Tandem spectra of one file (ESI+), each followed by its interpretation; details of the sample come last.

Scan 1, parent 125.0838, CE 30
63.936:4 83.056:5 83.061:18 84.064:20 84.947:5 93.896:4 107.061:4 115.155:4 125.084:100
Fragments with one fitting formula: 83.061 C4H7N2+. No formula scored well. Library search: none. The spectrum may be mixed. Eluted at 24.6 min.

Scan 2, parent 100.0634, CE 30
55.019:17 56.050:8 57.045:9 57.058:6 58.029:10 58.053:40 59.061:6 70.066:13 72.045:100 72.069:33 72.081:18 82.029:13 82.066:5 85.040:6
Precursor loses CO to 72.069, C2H2O to 58.053. Fragments with one fitting formula: 85.040 C3H5N2O+. No formula scored well. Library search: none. The spectrum may be mixed. Eluted at 24.7 min.

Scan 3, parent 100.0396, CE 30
55.018:17[C3H3O+] 56.050:5[C3H6N+] 57.045:8 57.058:6 58.029:8[C2H4NO+] 58.053:35 59.061:5 70.066:9 72.045:100[C3H6NO+] 72.069:30 72.081:17 82.029:11[C4H4NO+] 83.025:5 100.040:57[C4H6NO2+ (precursor)]
Best ion formula, uncertain: C4H6NO2+. Confidence 0.67. Eluted at 24.7 min.
Chance of each structure for C4H5NO2 [M+H]+: 0.16 Succinimide, O=C1CCC(=O)N1; 0.84 something else

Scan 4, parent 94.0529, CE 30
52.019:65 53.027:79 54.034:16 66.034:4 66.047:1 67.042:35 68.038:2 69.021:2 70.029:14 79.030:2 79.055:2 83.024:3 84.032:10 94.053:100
Precursor loses HCN to 67.042. Fragments with one fitting formula: 66.034 C4H4N+. No formula scored well. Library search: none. Eluted at 24.7 min.

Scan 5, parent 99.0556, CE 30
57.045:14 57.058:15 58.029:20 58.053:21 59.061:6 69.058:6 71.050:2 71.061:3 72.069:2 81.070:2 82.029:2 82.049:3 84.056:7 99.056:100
Precursor loses C2H2O to 57.045. Fragments with one fitting formula: 82.029 C4H4NO+, 71.061 C3H7N2+. No formula scored well. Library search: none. The spectrum may be mixed. Eluted at 24.8 min.

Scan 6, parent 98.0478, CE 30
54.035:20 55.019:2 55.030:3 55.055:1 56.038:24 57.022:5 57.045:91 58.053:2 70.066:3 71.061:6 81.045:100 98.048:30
Fragments with one fitting formula: 81.045 C4H5N2+. No formula scored well. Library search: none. The spectrum may be mixed. Eluted at 24.8 min.

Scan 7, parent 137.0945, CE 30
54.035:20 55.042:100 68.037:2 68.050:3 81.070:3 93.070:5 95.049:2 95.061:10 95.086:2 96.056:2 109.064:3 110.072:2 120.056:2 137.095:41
Fragments with one fitting formula: 95.061 C5H7N2+, 93.070 C7H9+. No formula scored well. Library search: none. Eluted at 24.9 min.

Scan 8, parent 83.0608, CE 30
53.003:1 53.039:1 54.034:12[C3H4N+] 55.018:2 55.030:6[C2H3N2+] 55.042:4 55.055:23 56.014:8 56.050:16[C3H6N+] 66.034:1 67.030:1 72.008:1 83.061:100[C4H7N2+ (precursor)]
Best ion formula, uncertain: C4H7N2+. Confidence 0.80. The spectrum may be mixed. Eluted at 24.9 min.
Chance of each structure for C4H6N2 [M+H]+: 0.31 Fomepizole, Cc1cn[nH]c1; 0.07 propanimidoyl cyanide, CCC(=N)C#N; 0.06 4-methylimidazole, Cc1cnc[nH]1; 0.05 2-Methylimidazole, Cc1ncc[nH]1; 0.51 something else

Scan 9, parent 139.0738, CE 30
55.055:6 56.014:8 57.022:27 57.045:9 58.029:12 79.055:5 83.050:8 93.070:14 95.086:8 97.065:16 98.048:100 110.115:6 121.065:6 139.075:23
Fragments with one fitting formula: 97.065 C6H9O+, 95.086 C7H11+, 93.070 C7H9+, 83.050 C5H7O+. No formula scored well. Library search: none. Eluted at 24.9 min.

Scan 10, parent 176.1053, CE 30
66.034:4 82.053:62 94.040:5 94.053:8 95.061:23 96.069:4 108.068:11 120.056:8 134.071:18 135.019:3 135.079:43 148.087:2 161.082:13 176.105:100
Fragments with one fitting formula: 161.082 C8H9N4+, 134.071 C7H8N3+, 120.056 C6H6N3+. No formula scored well. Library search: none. Eluted at 25.0 min.

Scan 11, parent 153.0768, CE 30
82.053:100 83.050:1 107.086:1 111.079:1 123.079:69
C6H9N4O+; most likely C6H8N4O as [M+H]+. No structure assigned. Confidence 0.83. Eluted at 25.0 min.
Chance of each structure for C6H8N4O [M+H]+: 0.08 2-methyl-5-(nitrosomethyl)pyrimidin-4-amine, Cc1ncc(CN=O)c(N)n1; 0.04 N-(2,6-dimethylpyrimidin-4-yl)nitrous amide, Cc1cc(NN=O)nc(C)n1; 0.88 something else

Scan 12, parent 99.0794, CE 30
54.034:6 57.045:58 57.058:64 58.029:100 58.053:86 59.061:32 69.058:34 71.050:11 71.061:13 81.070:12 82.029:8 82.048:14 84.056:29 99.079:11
Fragments with one fitting formula: 84.056 C3H6N3+, 81.070 C6H9+, 71.061 C3H7N2+, 71.050 C4H7O+. No formula scored well. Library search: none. Eluted at 25.0 min.

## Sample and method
Organism: Mus musculus
Mass spectrometer: Thermo Q Exactive HF-X Orbitrap
Sample metadata: treatment: fed (control); material: Liver; extract: acetonitrile/methanol/water 4/4/2; genotype: wild type; method: HILIC positive mode
Title: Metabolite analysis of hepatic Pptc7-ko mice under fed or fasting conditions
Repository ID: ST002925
